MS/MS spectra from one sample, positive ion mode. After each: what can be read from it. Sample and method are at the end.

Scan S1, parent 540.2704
72.081, 3574 C4H10N+; 99.092, 980 C5H11N2+; 100.076, 10000 C5H10NO+; 112.112, 444 C7H14N+;
147.044, 1234 C9H7O2+; 155.118, 1004 C8H15N2O+; 163.039, 587 C9H7O3+; 163.075, 842 C10H11O2+;
171.149, 2128 C9H19N2O+; 174.112, 1219 C8H16NO3+; 188.175, 728 C9H22N3O+; 196.144, 570 C10H18N3O+;
204.102, 962 C12H14NO2+; 214.155, 1968 C10H20N3O2+; 311.091, 1054 C18H15O5+; 353.102, 812 C20H17O6+;
394.234, 457 C20H32N3O5+; 540.270, 2603 precursor
Assignment: Ion C29H38N3O7+, likely [M+H]+ of C29H37N3O7; structure open. Observed at 2.9 min.

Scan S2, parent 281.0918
69.070, 162; 81.070, 173; 86.097, 203; 95.086, 124;
97.101, 127; 107.085, 125; 111.080, 136; 125.096, 328;
219.135, 238; 222.079, 493 C14H10N2O+•; 235.060, 889; 235.086, 686 C15H11N2O+ (CH2O2 lost);
237.102, 1311 C15H13N2O+ (CO2 lost); 253.099, 279; 263.055, 172; 263.082, 475 C16H11N2O2+ (H2O lost);
263.127, 189; 281.092, 10000 precursor
Assignment: Ion C16H13N2O3+, likely [M+H]+ of C16H12N2O3; structure open. Observed at 2.9 min.

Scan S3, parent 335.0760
141.055, 443 C7H9O3+; 149.023, 4910 C8H5O3+; 153.018, 10000 C7H5O4+; 153.054, 2328 C8H9O3+;
167.034, 1164 C8H7O4+; 181.049, 587 C9H9O4+; 195.029, 1564 C9H7O5+; 229.049, 1477 C13H9O4+;
233.044, 1287 C12H9O5+; 243.065, 543 C14H11O4+ (C2H4O4 lost); 257.044, 2190 C14H9O5+ (C2H6O3 lost); 261.076, 2830 C14H13O5+ (C2H2O3 lost);
289.070, 5522 C15H13O6+ (CH2O2 lost); 317.065, 1190 C16H13O7+ (H2O lost); 335.076, 519 precursor
Assignment: Tentatively Hovenitin II, COc1cc(C2Oc3cc(O)cc(O)c3C(=O)C2O)cc(O)c1O or a related isomer (C16H14O8, [M+H]+). Likely class: Flavonoids. Observed at 3.0 min.
Chance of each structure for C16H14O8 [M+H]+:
  5% Hovenitin II, COc1cc(C2Oc3cc(O)cc(O)c3C(=O)C2O)cc(O)c1O
  5% COc1c(O)cc(C2Oc3cc(O)cc(O)c3C(=O)C2O)cc1O
  4% COc1c(O)cc(CC2(O)Oc3cc(O)cc(O)c3C2=O)cc1O
  86% not listed

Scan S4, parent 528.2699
84.081, 798 C5H10N+; 100.076, 989 C5H10NO+; 119.049, 448 C8H7O+; 126.091, 2058 C7H12NO+;
144.102, 6733 C7H14NO2+; 147.044, 10000 C9H7O2+; 203.118, 925 C12H15N2O+; 204.102, 7407 C12H14NO2+;
221.128, 682 C12H17N2O2+; 273.159, 798 C16H21N2O2+; 275.175, 1940 C16H23N2O2+; 346.213, 1858 C19H28N3O3+;
364.223, 4341 C19H30N3O4+; 510.258, 2859 C28H36N3O6+ (H2O lost)
Assignment: Tentative composition C28H38N3O7+. Observed at 3.0 min.

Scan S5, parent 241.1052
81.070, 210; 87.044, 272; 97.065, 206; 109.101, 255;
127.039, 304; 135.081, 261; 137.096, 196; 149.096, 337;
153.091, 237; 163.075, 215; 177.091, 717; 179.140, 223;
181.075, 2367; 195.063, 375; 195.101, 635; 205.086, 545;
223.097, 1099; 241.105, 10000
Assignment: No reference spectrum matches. No formula scored well. Neutral losses: C2H6O to 195.063. Small ions: 149.096 C10H13O+, 137.096 C9H13O+, 127.039 C6H7O3+, 109.101 C8H13+, 97.065 C6H9O+, 87.044 C4H7O2+, 81.070 C6H9+. Observed at 3.1 min.

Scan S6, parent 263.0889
81.070, 1085 C6H9+; 107.085, 441 C8H11+; 109.065, 1052 C7H9O+; 111.080, 487 C7H11O+;
119.085, 439 C9H11+; 123.080, 1331 C8H11O+; 126.055, 1836; 151.076, 677 C9H11O2+;
165.091, 796 C10H13O2+ (C2H3NaO3 lost); 203.070, 710 C12H11O3+ (H5NaO2 lost); 217.086, 619; 221.045, 1089;
221.080, 1038 C12H13O4+ (H3NaO lost); 235.060, 508; 235.096, 598; 245.080, 1123;
245.154, 484; 263.089, 10000 precursor
Assignment: Tentative composition C12H16NaO5+. Observed at 3.1 min.

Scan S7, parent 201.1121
81.070, 6603 C6H9+; 85.065, 3479 C5H9O+; 93.070, 2818 C7H9+; 95.086, 1396 C7H11+;
105.070, 2098 C8H9+ (C2H8O4 lost); 107.086, 1310 C8H11+ (C2H6O4 lost); 109.065, 10000 C7H9O+ (C3H8O3 lost); 119.085, 1664 C9H11+ (CH6O4 lost);
127.075, 4428 C7H11O2+ (C3H6O2 lost); 131.086, 2765; 137.060, 5243 C8H9O2+ (C2H8O2 lost); 145.101, 7815;
155.070, 2877 C8H11O3+ (C2H6O lost); 155.107, 3675 C9H15O2+ (CH2O2 lost); 158.013, 1872; 159.117, 6164;
173.132, 2125; 183.101, 1396 C10H15O3+ (H2O lost)
Assignment: Ion C10H17O4+, likely [M+H]+ of C10H16O4; structure open. Observed at 3.1 min.

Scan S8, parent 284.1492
69.070, 1288 C5H9+; 73.065, 175 C4H9O+; 87.044, 162 C4H7O2+; 87.081, 229 C5H11O+;
97.065, 234 C6H9O+; 138.055, 3938 C7H8NO2+; 156.065, 2435 C7H10NO3+; 177.050, 179;
209.081, 1020 C11H13O4+ (C3H9NO lost); 210.084, 3335; 248.074, 161; 284.149, 10000 precursor
Assignment: Tentative composition C14H22NO5+. Observed at 3.1 min.

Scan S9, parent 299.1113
97.065, 1326 C6H9O+; 109.065, 621 C7H9O+; 127.037, 490 C4H8NaO3+; 151.075, 542 C9H11O2+;
185.044, 716 C8H9O5+; 191.107, 540; 195.063, 2227 C8H12NaO4+; 207.101, 556 C12H15O3+ (H5NaO4 lost);
213.073, 4365 C8H14NaO5+ (C4H6O2 lost); 219.102, 575; 221.081, 1802 C12H13O4+ (H7NaO3 lost); 225.112, 419 C12H17O4+ (H3NaO3 lost);
235.096, 1624; 245.081, 1034; 253.107, 2184; 263.091, 855;
281.102, 1960; 299.110, 10000 precursor
Assignment: Ion C12H20NaO7+, likely [M+Na]+ of C12H20O7; structure open. This scan alone may not settle the call. Observed at 3.1 min.
Chance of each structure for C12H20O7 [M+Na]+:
  35% 3R-[3R-(3R-Hydroxybutyryloxy)-butyryloxy)buteric acid, CC(O)CC(=O)OC(C)CC(=O)OC(C)CC(=O)O
  65% not listed

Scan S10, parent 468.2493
72.081, 1792 C4H10N+; 145.028, 2231 C9H5O2+; 147.044, 4270 C9H7O2+; 177.054, 10000 C10H9O3+;
204.102, 4980 C12H14NO2+; 218.117, 583 C13H16NO2+; 221.128, 430 C12H17N2O2+; 234.112, 6318 C13H16NO3+;
274.191, 433 C16H24N3O+; 275.175, 936 C16H23N2O2+; 292.202, 3657 C16H26N3O2+; 305.186, 608 C17H25N2O3+;
322.212, 2316 C17H28N3O3+; 468.249, 5986 precursor
Assignment: Tentatively COc1cc(C=CC(=O)NCCCCN(CCCN)C(=O)C=Cc2ccc(O)cc2)ccc1O or a related isomer (C26H33N3O5, [M+H]+). Likely class: Cinnamic acids and derivatives. Observed at 3.1 min.
Chance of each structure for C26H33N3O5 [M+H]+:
  12% COc1cc(C=CC(=O)NCCCCN(CCCN)C(=O)C=Cc2ccc(O)cc2)ccc1O
  11% COc1cc(C=CC(=O)NCCCCNCCCNC(=O)C=Cc2ccc(O)cc2)ccc1O
  10% COc1cc(C=CC(=O)N(CCCCN)CCCNC(=O)C=Cc2ccc(O)cc2)ccc1O
  5% COc1cc(C=CC(=O)NCCCNCCCCNC(=O)C=Cc2ccc(O)cc2)ccc1O
  62% not listed

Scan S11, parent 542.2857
72.081, 1539 C4H10N+; 84.081, 1272 C5H10N+; 99.092, 999 C5H11N2+; 100.076, 10000 C5H10NO+;
144.102, 421 C7H14NO2+; 147.044, 1527 C9H7O2+; 171.149, 1766 C9H19N2O+; 204.102, 1044 C12H14NO2+;
313.107, 1448 C18H17O5+; 354.134, 415 C20H20NO5+; 355.117, 711 C20H19O6+; 450.237, 471 C26H32N3O4+ (C3H8O3 lost);
483.249, 827 C27H35N2O6+ (C2H5NO lost); 510.259, 406 C28H36N3O6+ (CH4O lost); 542.286, 5889 precursor
Assignment: Ion C29H40N3O7+, likely [M+H]+ of C29H39N3O7; structure open. Observed at 3.1 min.

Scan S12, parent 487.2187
86.060, 2094 C4H8NO+; 86.097, 8325 C5H12N+; 114.055, 1953 C5H8NO2+; 141.102, 477 C7H13N2O+;
143.118, 574 C7H15N2O+; 160.076, 1005 C10H10NO+; 172.076, 10000 C11H10NO+; 187.087, 566 C11H11N2O+;
204.064, 404; 215.081, 933 C12H11N2O2+; 216.065, 3394 C12H10NO3+; 233.069, 489;
233.092, 8604 C12H13N2O3+; 240.138, 436 C16H18NO+; 301.154, 2076 C17H21N2O3+; 346.176, 9639 C18H24N3O4+;
374.134, 4709 C18H20N3O6+; 374.173, 1871
Assignment: Tentative composition C24H31N4O7+. Observed at 3.2 min.

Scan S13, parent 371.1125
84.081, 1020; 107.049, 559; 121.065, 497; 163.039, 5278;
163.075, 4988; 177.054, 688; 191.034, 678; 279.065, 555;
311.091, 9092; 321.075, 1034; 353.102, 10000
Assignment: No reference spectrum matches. No formula scored well. Neutral losses: H2O to 353.102, C2H4O2 to 311.091. Small ions: 107.049 C7H7O+, 84.081 C5H10N+. Observed at 3.2 min.

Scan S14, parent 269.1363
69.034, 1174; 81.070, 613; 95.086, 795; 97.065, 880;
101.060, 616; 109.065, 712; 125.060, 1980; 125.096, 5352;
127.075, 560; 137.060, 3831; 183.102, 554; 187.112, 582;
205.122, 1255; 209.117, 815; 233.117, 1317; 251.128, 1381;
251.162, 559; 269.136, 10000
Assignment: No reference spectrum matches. Formula candidates: C12H22NaO5+, score 0.24. Small ions: 137.060 C8H9O2+, 127.075 C7H11O2+, 125.096 C8H13O+, 101.060 C5H9O2+, 97.065 C6H9O+, 95.086 C7H11+, 81.070 C6H9+, 69.034 C4H5O+. Observed at 3.2 min.

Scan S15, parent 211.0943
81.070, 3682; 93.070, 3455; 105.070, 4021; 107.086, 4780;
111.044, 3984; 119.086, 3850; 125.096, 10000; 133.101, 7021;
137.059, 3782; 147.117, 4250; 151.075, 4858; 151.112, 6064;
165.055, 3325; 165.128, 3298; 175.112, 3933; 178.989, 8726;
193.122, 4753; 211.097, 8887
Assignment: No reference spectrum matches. No formula scored well. Small ions: 125.096 C8H13O+, 81.070 C6H9+. Observed at 3.2 min.

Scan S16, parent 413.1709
72.081, 1539 C4H10N+; 89.107, 2185 C4H13N2+; 145.028, 423 C9H5O2+; 163.039, 10000 C9H7O3+;
234.112, 1765 C13H16NO3+; 251.139, 6909 C13H19N2O3+
Assignment: Tentatively Dicaffeoylputrescine, O=C(C=Cc1ccc(O)c(O)c1)NCCCCNC(=O)C=Cc1ccc(O)c(O)c1 (C22H24N2O6, [M+H]+). Observed at 3.2 min.
Chance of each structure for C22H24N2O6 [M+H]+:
  65% Dicaffeoylputrescine, O=C(C=Cc1ccc(O)c(O)c1)NCCCCNC(=O)C=Cc1ccc(O)c(O)c1
  35% not listed

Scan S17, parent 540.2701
72.081, 3647 C4H10N+; 99.092, 876 C5H11N2+; 100.076, 10000 C5H10NO+; 117.102, 428 C5H13N2O+;
155.118, 995 C8H15N2O+; 163.039, 451 C9H7O3+; 163.075, 759 C10H11O2+; 171.149, 1832 C9H19N2O+;
188.176, 623 C9H22N3O+; 196.144, 485 C10H18N3O+; 214.155, 1331 C10H20N3O2+; 311.091, 999 C18H15O5+;
353.102, 742 C20H17O6+; 540.270, 2377 precursor
Assignment: Ion C29H38N3O7+, likely [M+H]+ of C29H37N3O7; structure open. Observed at 3.3 min.

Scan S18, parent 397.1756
72.081, 1411 C4H10N+; 89.107, 2288 C4H13N2+; 119.049, 512 C8H7O+ (piece *C=Cc1ccc(O)cc1); 147.044, 10000 C9H7O2+ coumaroyl acylium;
163.039, 5273 C9H7O3+ caffeoyl acylium; 218.118, 1567 C13H16NO2+ (piece *CCCCNC(=O)C=Cc1ccc(O)cc1); 234.112, 712 C13H16NO3+ (piece *CCCCNC(=O)C=Cc1ccc(O)c(O)c1); 235.144, 6016 C13H19N2O2+ (piece *NCCCCNC(=O)C=Cc1ccc(O)cc1);
251.139, 2920 C13H19N2O3+ (piece *NCCCCNC(=O)C=Cc1ccc(O)c(O)c1)
Assignment: [M+H]+ of C22H24N2O5, probably O=C(C=Cc1ccc(O)cc1)NCCCCNC(=O)C=Cc1ccc(O)c(O)c1. Observed at 3.3 min.
Chance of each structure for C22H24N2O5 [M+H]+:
  75% O=C(C=Cc1ccc(O)cc1)NCCCCNC(=O)C=Cc1ccc(O)c(O)c1
  25% not listed

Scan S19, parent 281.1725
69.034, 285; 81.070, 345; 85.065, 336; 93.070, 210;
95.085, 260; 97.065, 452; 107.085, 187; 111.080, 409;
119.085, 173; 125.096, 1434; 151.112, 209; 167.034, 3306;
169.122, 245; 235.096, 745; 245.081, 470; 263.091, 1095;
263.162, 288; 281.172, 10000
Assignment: Tentative composition C14H26NaO4+. This spectrum alone may not be enough to confirm it. Observed at 3.3 min.

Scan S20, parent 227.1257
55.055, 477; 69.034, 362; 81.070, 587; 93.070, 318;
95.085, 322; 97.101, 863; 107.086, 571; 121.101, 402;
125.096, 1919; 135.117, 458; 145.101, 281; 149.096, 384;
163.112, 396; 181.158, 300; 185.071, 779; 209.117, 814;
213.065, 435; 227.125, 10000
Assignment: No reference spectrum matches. No formula scored well. Small ions: 149.096 C10H13O+, 97.101 C7H13+, 95.085 C7H11+, 55.055 C4H7+. Observed at 3.3 min.

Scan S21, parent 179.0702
81.070, 1071 C6H9+ (C4H2O3 lost); 91.054, 685 C7H7+ (C3H4O3 lost); 93.070, 882 C7H9+ (C3H2O3 lost); 95.085, 925 C7H11+ (C3O3 lost);
97.065, 684 C6H9O+ (C4H2O2 lost); 105.070, 1860 C8H9+ (C2H2O3 lost); 107.086, 1059 C8H11+ (C2O3 lost); 119.085, 1359;
121.101, 623; 123.080, 1409 C8H11O+ (C2O2 lost); 133.065, 830 C9H9O+ (CH2O2 lost); 133.101, 2115;
137.060, 992 C8H9O2+ (C2H2O lost); 151.075, 691 C9H11O2+ (CO lost); 151.112, 2114; 161.060, 931 C10H9O2+ (H2O lost);
161.132, 1442; 179.070, 10000 precursor
Assignment: The ion is C10H11O3+. Observed at 3.4 min.

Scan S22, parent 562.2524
63.074, 82; 88.896, 88; 112.112, 130 C7H14N+; 113.126, 87;
147.044, 1359 C9H7O2+; 204.102, 2020 C12H14NO2+; 218.118, 403 C13H16NO2+; 220.170, 90 C14H22NO+;
275.175, 790 C16H23N2O2+; 416.219, 216; 421.213, 556; 547.227, 121;
562.252, 10000 precursor
Assignment: Ion C29H37N3NaO7+, likely [M+Na]+ of C29H37N3O7; structure open. Another ion of the same compound would help confirm this. Observed at 3.4 min.

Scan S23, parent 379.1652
143.049, 519 C10H7O+; 144.057, 468; 171.044, 1548 C11H7O2+; 191.085, 567 C15H11+;
209.096, 538 C15H13O+; 219.081, 2349 C16H11O+; 223.075, 422 C15H11O2+; 237.091, 2393 C16H13O2+;
247.075, 2546 C17H11O2+; 265.086, 10000 C17H13O3+; 379.166, 535 precursor
Assignment: Tentative composition C22H23N2O4+. Observed at 3.4 min.

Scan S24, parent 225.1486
69.034, 1764 C4H5O+; 81.070, 912 C6H9+; 93.070, 862 C7H9+; 95.085, 994 C7H11+;
105.070, 970 C8H9+; 109.065, 931 C7H9O+; 111.080, 2737 C7H11O+; 119.085, 944 C9H11+;
125.096, 9580 C8H13O+; 139.075, 1169 C8H11O2+ (C5H10O lost); 151.075, 869 C9H11O2+ (C4H10O lost); 161.132, 1431 C12H17+ (CH2O2 + H2O lost);
165.091, 1388 C10H13O2+ (C3H8O lost); 167.034, 10000; 179.143, 1521 C12H19O+ (CH2O2 lost); 189.127, 950 C13H17O+ (2 H2O lost);
207.137, 2646 C13H19O2+ (H2O lost); 225.147, 3096 precursor
Assignment: Ion C13H21O3+, likely [M+H]+ of C13H20O3; structure open. Observed at 3.4 min.
Chance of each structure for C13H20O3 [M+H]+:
  15% Furfuryl octanoate, CCCCCCCC(=O)OCc1ccco1
  4% 2-methylbut-2-enoyl 2-methylhept-2-enoate, CC=C(C)C(=O)OC(=O)C(C)=CCCCC
  81% not listed

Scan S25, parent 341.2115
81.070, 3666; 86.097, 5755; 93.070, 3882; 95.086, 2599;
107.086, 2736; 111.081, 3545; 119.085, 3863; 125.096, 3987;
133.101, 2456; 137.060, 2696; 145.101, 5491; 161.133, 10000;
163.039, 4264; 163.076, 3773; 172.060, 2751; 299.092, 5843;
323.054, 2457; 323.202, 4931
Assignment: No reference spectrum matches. No formula scored well. Small ions: 161.133 C12H17+, 145.101 C11H13+, 137.060 C8H9O2+, 125.096 C8H13O+, 119.085 C9H11+, 111.081 C7H11O+, 107.086 C8H11+, 95.086 C7H11+, 93.070 C7H9+, 86.097 C5H12N+, 81.070 C6H9+. Possible markers: 86.097 (leucine or isoleucine immonium). Observed at 3.5 min.

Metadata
Source given for the study: environmental samples
Acquired on: Q Exactive
This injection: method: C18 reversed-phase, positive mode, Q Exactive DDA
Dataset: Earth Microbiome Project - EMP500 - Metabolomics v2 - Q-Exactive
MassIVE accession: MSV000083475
